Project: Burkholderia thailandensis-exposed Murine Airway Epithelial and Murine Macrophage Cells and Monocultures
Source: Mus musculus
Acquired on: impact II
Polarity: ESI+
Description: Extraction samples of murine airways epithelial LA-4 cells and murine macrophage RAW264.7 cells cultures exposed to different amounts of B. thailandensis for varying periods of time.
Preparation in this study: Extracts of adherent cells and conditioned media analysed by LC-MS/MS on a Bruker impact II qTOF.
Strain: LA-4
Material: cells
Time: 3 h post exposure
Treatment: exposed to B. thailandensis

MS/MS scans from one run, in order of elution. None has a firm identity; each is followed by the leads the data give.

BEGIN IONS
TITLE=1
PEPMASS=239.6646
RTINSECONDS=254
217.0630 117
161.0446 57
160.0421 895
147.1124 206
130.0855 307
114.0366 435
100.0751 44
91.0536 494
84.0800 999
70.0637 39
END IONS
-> Unknown.

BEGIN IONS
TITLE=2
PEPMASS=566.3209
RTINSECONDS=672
566.3214 395 C28H50NNaO7P+ precursor
184.0730 999
104.1072 41 C5H14NO+
86.0956 139 C5H12N+
END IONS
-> Ion formula C28H50NNaO7P+; adduct and structure open. This scan alone may not settle the call.

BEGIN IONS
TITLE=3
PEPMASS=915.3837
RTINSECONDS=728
915.3820 999 C41H64NaO21+ precursor
725.2966 28
557.2212 61
553.2250 78 C27H37O12+
467.1888 76 C23H31O10+
381.1526 65 C19H25O8+
367.1365 88 C18H23O8+
281.0997 103 C14H17O6+
END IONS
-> C41H64NaO21+; most likely C41H64O21 as [M+Na]+. No structure assigned.

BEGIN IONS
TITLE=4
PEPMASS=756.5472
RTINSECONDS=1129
756.5487 153 C42H79NO8P+ precursor
184.0725 999
86.0953 55 C5H12N+
END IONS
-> C42H79NO8P+; most likely C42H78NO8P as [M+H]+. No structure assigned. Likely class: Glycerophospholipids.

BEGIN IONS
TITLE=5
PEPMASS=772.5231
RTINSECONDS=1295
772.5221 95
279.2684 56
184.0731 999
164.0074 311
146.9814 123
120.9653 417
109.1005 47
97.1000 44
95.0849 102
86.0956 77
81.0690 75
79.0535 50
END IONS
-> By mass alone: 95.0849 C7H11+, 86.0956 C5H12N+, 81.0690 C6H9+.
